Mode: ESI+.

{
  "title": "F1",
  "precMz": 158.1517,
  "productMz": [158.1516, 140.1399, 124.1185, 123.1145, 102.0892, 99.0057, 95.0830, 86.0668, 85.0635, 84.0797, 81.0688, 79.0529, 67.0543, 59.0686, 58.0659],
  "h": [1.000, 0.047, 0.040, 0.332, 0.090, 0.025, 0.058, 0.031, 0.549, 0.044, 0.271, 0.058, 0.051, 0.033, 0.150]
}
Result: Mass differences fit H2O + NH3 to 123.1145, C4H8 to 102.0892. By mass alone: 84.0797 C5H10N+. Retention time: 20 s.

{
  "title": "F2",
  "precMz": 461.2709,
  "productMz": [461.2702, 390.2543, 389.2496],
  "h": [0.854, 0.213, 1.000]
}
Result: C21H42NaO9+; most likely C21H42O9 as [M+Na]+. No structure assigned. Retention time: 279 s.
Chance of each structure for C21H42O9 [M+Na]+: CC(O)COC(C)COC(C)COC(C)COC(C)COC(C)COCCC(=O)O, p=0.24 | CC(O)COC(C)COC(C)COC(C)COC(C)COC(C)COC(C)C(=O)O (in silico), p=0.11 | something else, p=0.65

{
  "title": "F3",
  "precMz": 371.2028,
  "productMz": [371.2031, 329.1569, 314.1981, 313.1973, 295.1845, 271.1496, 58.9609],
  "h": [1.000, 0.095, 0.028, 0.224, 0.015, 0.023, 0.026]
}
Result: Mass differences fit C3H6 to 329.1569. Ranked ion formulas (unconfirmed): C14H31N2O9+ (76% of fragment height). Retention time: 296 s.

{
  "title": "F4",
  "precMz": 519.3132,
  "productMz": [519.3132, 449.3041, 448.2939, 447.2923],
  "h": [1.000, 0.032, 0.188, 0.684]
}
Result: C24H48NaO10+; most likely C24H48O10 as [M+Na]+. No structure assigned. Likely class: Carboxylic acids and derivatives. Retention time: 301 s.
Chance of each structure for C24H48O10 [M+Na]+: CC(O)COC(C)COC(C)COC(C)COC(C)COC(C)COC(C)COCCC(=O)O, p=0.22 | CC(O)COC(C)COC(C)COC(C)COC(C)COC(C)COC(C)COC(C)C(=O)O (in silico), p=0.04 | CCCCCCCOCCOCCOCCOCCOCCOCCOCCOCCC(=O)O, p=0.03 | CC(CO)OCC(C)OCC(C)OCC(C)OCC(C)OCC(C)OCC(C)OCCC(=O)O (in silico), p=0.03 | something else, p=0.68

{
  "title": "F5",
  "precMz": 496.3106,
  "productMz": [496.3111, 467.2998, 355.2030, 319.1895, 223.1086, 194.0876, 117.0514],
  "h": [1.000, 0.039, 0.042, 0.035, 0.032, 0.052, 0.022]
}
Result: Ion formula probably C24H48O8P+. The selected precursor is its M+1 isotope peak. Retention time: 425 s.

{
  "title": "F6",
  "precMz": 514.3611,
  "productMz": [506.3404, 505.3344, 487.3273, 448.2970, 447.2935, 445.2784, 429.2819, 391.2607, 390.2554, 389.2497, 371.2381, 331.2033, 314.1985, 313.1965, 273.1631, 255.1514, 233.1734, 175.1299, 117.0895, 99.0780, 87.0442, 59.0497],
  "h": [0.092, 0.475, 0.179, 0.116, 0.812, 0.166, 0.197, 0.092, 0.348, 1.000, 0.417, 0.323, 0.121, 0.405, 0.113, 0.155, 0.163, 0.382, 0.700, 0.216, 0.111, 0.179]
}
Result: By mass alone: 87.0442 C4H7O2+, 59.0497 C3H7O+. Retention time: 463 s.

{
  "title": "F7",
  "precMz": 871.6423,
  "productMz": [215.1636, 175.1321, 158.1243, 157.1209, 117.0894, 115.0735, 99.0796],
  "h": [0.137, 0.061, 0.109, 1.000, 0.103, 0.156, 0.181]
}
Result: Ion formula probably C45H91O15+. Retention time: 488 s.
Chance of each structure for C45H90O15 [M+H]+: C=CCOCC(C)OCC(C)OCC(C)OCC(C)OCC(C)OCC(C)OCC(C)OCC(C)OCC(C)OCC(C)OCC(C)OCC(C)OCC(C)OCC(C)O (in silico), p=0.06 | C=CCOC(C)COC(C)COC(C)COC(C)COC(C)COC(C)COC(C)COC(C)COC(C)COC(C)COC(C)COC(C)COC(C)COC(C)CO (in silico), p=0.04 | something else, p=0.90
Peaks: m/z 215.1636 C12H23O3+ | m/z 175.1321 C9H19O3+ | m/z 157.1209 C9H17O2+ | m/z 99.0796 C6H11O+

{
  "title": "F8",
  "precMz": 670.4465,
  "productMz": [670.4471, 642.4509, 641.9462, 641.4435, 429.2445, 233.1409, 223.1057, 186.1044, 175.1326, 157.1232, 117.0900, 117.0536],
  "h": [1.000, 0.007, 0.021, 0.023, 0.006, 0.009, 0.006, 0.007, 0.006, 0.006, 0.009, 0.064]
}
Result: Mass differences fit CO to 642.4509. By mass alone: 157.1232 C9H17O2+, 117.0536 C5H9O3+. Retention time: 509 s.

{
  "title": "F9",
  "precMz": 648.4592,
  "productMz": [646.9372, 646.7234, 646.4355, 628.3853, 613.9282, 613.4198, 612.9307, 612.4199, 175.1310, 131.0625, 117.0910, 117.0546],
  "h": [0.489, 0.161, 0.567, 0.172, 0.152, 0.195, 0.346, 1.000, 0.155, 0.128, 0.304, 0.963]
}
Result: Ion formula probably C34H67NO8P+. Retention time: 510 s.

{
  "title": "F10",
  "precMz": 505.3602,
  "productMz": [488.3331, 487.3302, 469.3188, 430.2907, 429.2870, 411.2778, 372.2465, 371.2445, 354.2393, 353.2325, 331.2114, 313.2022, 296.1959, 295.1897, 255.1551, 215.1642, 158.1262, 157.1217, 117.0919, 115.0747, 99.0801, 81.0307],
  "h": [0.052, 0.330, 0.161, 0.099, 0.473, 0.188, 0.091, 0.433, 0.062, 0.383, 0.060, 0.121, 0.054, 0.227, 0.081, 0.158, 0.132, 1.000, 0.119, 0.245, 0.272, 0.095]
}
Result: By mass alone: 117.0919 C6H13O2+. Ranked ion formulas (unconfirmed): C29H49N2O5+ (86% of fragment height). Retention time: 517 s.

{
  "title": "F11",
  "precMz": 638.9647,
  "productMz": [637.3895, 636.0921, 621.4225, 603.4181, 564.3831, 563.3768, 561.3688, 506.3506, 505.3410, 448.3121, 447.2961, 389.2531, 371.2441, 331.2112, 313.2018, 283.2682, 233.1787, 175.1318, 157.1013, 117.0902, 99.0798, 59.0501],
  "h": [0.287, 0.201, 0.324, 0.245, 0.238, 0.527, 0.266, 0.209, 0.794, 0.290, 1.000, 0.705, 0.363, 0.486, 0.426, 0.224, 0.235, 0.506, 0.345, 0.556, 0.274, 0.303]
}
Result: By mass alone: 157.1013 C12H13+, 59.0501 C3H7O+. Retention time: 522 s.

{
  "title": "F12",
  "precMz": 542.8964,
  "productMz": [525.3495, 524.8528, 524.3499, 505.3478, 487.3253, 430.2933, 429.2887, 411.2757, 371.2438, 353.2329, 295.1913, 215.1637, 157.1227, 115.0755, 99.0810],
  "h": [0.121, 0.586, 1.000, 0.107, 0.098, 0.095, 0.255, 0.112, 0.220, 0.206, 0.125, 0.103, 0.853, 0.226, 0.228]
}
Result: By mass alone: 157.1227 C9H17O2+, 99.0810 C6H11O+. Retention time: 531 s.

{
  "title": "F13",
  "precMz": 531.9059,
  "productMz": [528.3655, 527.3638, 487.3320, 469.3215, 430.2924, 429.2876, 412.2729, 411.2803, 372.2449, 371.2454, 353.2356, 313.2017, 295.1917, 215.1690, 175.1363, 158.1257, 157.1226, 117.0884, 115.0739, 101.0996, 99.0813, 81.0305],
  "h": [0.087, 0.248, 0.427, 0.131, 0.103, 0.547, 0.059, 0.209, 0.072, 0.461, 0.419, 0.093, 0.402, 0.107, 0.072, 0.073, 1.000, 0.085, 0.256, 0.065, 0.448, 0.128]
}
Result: By mass alone: 157.1226 C9H17O2+, 99.0813 C6H11O+. Retention time: 534 s.

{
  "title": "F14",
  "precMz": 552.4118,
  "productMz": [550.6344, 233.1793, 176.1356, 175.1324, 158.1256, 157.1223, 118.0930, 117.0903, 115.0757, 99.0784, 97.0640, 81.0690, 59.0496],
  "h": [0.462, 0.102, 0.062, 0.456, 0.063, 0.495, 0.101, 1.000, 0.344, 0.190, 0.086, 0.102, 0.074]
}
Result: By mass alone: 115.0757 C6H11O2+, 59.0496 C3H7O+. Retention time: 543 s.

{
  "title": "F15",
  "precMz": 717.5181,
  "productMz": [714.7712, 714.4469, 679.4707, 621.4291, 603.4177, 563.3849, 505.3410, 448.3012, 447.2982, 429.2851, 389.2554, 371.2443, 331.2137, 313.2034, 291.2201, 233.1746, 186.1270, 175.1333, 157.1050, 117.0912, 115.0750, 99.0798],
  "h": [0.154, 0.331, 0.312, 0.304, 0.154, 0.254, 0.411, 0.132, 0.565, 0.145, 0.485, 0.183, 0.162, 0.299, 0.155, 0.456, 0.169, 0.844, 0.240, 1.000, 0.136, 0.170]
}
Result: Ranked ion formulas (unconfirmed): C38H74N2O8P+ (82% of fragment height). Retention time: 558 s.

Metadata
Organism: Mus musculus
Acquired on: impact
Method: C18 RP-UHPLC, Bruker Maxis Impact, positive mode LC-MS/MS
